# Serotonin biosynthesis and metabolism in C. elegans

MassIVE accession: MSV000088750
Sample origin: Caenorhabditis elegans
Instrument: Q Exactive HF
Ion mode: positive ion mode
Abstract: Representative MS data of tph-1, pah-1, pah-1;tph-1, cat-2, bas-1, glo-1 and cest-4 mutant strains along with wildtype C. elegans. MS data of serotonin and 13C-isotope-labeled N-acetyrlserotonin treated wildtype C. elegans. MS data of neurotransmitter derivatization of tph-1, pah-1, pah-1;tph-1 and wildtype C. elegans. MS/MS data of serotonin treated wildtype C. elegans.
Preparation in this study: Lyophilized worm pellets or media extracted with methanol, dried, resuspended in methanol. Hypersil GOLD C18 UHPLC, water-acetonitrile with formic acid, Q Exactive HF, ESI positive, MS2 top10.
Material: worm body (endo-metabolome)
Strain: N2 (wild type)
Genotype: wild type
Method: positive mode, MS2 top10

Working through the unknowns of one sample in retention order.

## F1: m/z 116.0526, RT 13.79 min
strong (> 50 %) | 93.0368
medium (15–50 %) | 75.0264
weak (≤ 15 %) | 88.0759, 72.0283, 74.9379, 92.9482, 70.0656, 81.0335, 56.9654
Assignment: Reads as aluminium adduct ion (AlC3H9N2O+). Confidence 0.74.

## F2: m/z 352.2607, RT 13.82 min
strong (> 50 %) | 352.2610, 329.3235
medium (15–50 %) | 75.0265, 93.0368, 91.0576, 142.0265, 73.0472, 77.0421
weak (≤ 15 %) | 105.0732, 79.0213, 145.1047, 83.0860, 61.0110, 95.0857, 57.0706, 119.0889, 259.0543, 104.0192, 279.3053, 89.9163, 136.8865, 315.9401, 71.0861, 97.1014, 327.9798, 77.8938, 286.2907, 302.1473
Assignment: Low-mass fragments fit 97.1014 C7H13+, 95.0857 C7H11+, 83.0860 C6H11+, 71.0861 C5H11+, 57.0706 C4H9+. Formula: undetermined. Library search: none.

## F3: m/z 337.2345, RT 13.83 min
strong (> 50 %) | 337.2347 [C18H34NaO4+ precursor], 81.0702 [C6H9+], 95.0857 [C7H11+]
medium (15–50 %) | 67.0547 [C5H7+], 69.0703 [C5H9+], 109.1012 [C8H13+], 83.0858 [C6H11+], 55.0548 [C4H7+], 57.0341 [C3H5O+], 93.0700 [C7H9+], 125.0211 [C4H6NaO3+], 93.0368, 249.1823 [C14H26NaO2+], 97.1013 [C7H13+], 107.0856 [C8H11+], 123.1170 [C9H15+]
weak (≤ 15 %) | 121.1011 [C9H13+], 249.1461 [C13H22NaO3+], 137.0574 [C6H10NaO2+], 235.1303 [C12H20NaO3+], 319.2241 [C18H32NaO3+], 235.1668 [C13H24NaO2+], 119.0857 [C9H11+], 133.1012 [C10H13+], 207.0993 [C10H16NaO3+], 221.1148 [C11H18NaO3+], 75.0264, 79.0546 [C6H7+]
Assignment: Best ion formula, uncertain: C18H34NaO4+. Confidence 0.53.

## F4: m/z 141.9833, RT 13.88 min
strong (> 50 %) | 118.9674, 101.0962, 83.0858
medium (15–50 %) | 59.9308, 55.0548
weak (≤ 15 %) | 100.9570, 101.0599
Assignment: Likely inorganic or metal-containing ion. Confidence 0.80.

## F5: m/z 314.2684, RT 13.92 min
strong (> 50 %) | 62.0606 [C2H8NO+]
medium (15–50 %) | 296.2583 [C18H34NO2+], 314.2688 [C18H36NO3+ precursor]
weak (≤ 15 %) | 88.0396 [C3H6NO2+], 95.0857 [C7H11+], 81.0702 [C6H9+], 217.1953 [C16H25+], 109.1013 [C8H13+], 69.0703 [C5H9+], 133.1013 [C10H13+]
Assignment: Likely formula C18H35NO3 ([M+H]+, ion C18H36NO3+). Likely class: Organonitrogen compounds. Confidence 0.93.

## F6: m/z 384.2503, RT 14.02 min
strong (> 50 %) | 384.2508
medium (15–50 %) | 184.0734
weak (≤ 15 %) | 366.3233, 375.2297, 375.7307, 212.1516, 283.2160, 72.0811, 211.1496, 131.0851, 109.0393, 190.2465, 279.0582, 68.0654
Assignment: Low-mass fragments fit 131.0851 C10H11+, 109.0393 C5H5N2O+, 72.0811 C4H10N+. Formula: undetermined. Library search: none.

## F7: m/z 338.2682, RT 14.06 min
strong (> 50 %) | 62.0606 [C2H8NO+]
medium (15–50 %) | 320.2585 [C20H34NO2+], 217.1952 [C16H25+], 338.2727 [C20H36NO3+ precursor], 81.0702 [C6H9+], 95.0859 [C7H11+], 67.0547 [C5H7+]
weak (≤ 15 %) | 93.0701 [C7H9+], 299.0612, 259.2054 [C18H27O+], 105.0701 [C8H9+], 88.0397 [C3H6NO2+], 172.0969 [C8H14NO3+], 133.1015 [C10H13+], 107.0856 [C8H11+], 135.1169 [C10H15+], 121.1014 [C9H13+], 109.1013 [C8H13+], 147.1171 [C11H15+], 119.0858 [C9H11+], 86.0603 [C4H8NO+], 83.0859 [C6H11+], 91.0544 [C7H7+], 125.0210, 250.1857, 69.0703 [C5H9+], 79.0546 [C6H7+], 55.0549 [C4H7+]
Assignment: A weak lead: NAE 18:3;O, C20H35NO3, [M+H]+. Confidence 0.56.

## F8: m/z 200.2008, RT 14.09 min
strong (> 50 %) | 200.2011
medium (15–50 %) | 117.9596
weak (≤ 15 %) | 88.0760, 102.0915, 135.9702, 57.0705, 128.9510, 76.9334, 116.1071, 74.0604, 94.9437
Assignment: Ion formula C12H26NO+; adduct and structure open.

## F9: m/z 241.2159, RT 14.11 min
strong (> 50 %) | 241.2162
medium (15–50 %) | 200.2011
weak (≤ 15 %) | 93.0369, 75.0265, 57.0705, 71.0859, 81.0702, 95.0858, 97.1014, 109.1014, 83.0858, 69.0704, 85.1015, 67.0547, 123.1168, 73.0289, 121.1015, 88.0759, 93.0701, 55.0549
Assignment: Best ion formula, uncertain: C15H29O2+.

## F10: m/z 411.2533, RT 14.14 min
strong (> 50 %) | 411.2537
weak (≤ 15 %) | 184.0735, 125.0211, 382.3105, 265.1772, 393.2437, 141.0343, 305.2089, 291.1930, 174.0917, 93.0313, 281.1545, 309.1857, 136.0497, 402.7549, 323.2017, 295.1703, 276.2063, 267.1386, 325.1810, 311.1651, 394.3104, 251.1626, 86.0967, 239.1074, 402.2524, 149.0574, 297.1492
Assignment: Precursor loses H2O to 393.2437. Low-mass fragments fit 86.0967 C5H12N+. Formula: undetermined. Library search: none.

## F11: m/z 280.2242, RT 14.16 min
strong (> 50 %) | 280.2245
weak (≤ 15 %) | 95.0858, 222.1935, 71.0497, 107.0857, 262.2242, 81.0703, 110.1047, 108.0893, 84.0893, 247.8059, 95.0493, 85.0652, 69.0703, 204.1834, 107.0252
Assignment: Ion formula C15H31NNaO2+; adduct and structure open. This ion alone may not settle the call.

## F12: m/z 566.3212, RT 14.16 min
strong (> 50 %) | 566.3219 [C28H50NNaO7P+ precursor], 104.1071 [C5H14NO+]
medium (15–50 %) | 146.9819 [C2H5NaO4P+], 507.2487 [C25H41NaO7P+], 86.0967 [C5H12N+]
weak (≤ 15 %) | 361.2736 [C23H37O3+]
Assignment: A weak lead: LPC 20:4, C28H50NO7P, [M+Na]+. Confidence 0.54.

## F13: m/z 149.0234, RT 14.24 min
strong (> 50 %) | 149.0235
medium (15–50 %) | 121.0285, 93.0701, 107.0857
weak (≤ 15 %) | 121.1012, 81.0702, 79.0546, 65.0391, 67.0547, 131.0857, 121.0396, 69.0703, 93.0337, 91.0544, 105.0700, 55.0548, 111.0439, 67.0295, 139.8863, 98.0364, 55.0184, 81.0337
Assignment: Ion formula C8H5O3+; adduct and structure open.

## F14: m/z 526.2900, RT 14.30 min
strong (> 50 %) | 526.2911 [C25H46NNaO7P+ precursor]
medium (15–50 %) | 120.9662, 363.2893 [C23H39O3+], 164.0084 [C2H8NNaO4P+]
weak (≤ 15 %) | 483.2486 [C23H41NaO7P+], 385.2712 [C23H38NaO3+], 81.0702 [C6H9+], 95.0858 [C7H11+], 195.0029 [C3H9NaO6P+], 109.1013 [C8H13+], 67.0547 [C5H7+], 93.0701 [C7H9+], 184.0735, 107.0857 [C8H11+], 69.0703 [C5H9+], 121.1014 [C9H13+]
Assignment: Ion formula C25H46NNaO7P+; adduct and structure open. Likely class: Glycerophospholipids. Confidence 0.97.

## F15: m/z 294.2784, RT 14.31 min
strong (> 50 %) | 62.0606 [C2H8NO+]
medium (15–50 %) | 233.1900, 294.2786 [C19H36NO+ precursor], 215.1795, 191.1796 [C14H23+], 149.1326 [C11H17+]
weak (≤ 15 %) | 93.0701 [C7H9+], 135.1169 [C10H15+], 81.0702 [C6H9+], 121.1013 [C9H13+], 95.0857 [C7H11+], 149.0963 [C10H13O+], 67.0547 [C5H7+], 107.0857 [C8H11+], 79.0545 [C6H7+], 145.1013 [C11H13+], 131.0856 [C10H11+], 205.1952 [C15H25+], 135.0805 [C9H11O+], 109.1013 [C8H13+]
Assignment: Best ion formula, uncertain: C19H36NO+. Confidence 0.89.

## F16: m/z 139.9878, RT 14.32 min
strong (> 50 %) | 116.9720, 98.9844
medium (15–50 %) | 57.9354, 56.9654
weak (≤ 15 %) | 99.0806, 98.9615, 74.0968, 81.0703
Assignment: Likely inorganic or metal-containing ion. Confidence 0.80.

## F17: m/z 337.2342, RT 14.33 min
strong (> 50 %) | 337.2350 [C18H34NaO4+ precursor]
medium (15–50 %) | 125.0210 [C4H6NaO3+], 221.1148 [C11H18NaO3+], 249.1826 [C14H26NaO2+], 95.0858 [C7H11+]
weak (≤ 15 %) | 137.0574 [C6H10NaO2+], 207.0995 [C10H16NaO3+], 235.1671 [C13H24NaO2+], 235.1303 [C12H20NaO3+], 81.0702 [C6H9+], 319.2245 [C18H32NaO3+], 67.0547 [C5H7+], 93.0369, 75.0264, 151.0732 [C7H12NaO2+], 221.1511 [C12H22NaO2+], 179.1043 [C9H16NaO2+], 69.0703 [C5H9+], 93.0312 [C4H6NaO+], 207.1358 [C11H20NaO2+], 193.0837 [C9H14NaO3+], 277.1775 [C15H26NaO3+], 149.0576 [C7H10NaO2+], 83.0859 [C6H11+], 123.0418 [C5H8NaO2+], 249.1462 [C13H22NaO3+], 93.0701 [C7H9+], 277.2137 [C16H30NaO2+]
Assignment: Best ion formula, uncertain: C18H34NaO4+. Confidence 0.53.

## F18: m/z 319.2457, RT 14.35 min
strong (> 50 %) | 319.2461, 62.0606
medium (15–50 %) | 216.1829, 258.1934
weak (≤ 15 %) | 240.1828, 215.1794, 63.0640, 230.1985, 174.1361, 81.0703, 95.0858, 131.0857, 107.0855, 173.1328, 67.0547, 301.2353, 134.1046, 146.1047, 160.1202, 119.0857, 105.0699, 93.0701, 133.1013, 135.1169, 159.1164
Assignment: Low-mass fragments fit 173.1328 C13H17+, 131.0857 C10H11+, 107.0855 C8H11+, 95.0858 C7H11+, 81.0703 C6H9+, 67.0547 C5H7+, 62.0606 C2H8NO+. Formula: undetermined. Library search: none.

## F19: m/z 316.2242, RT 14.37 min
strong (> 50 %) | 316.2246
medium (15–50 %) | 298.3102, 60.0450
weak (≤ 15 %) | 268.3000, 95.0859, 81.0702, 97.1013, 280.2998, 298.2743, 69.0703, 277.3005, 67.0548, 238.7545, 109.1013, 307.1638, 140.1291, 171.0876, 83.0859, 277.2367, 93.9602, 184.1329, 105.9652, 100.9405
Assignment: Ion formula C18H31NNaO2+; adduct and structure open. This ion alone may not settle the call.
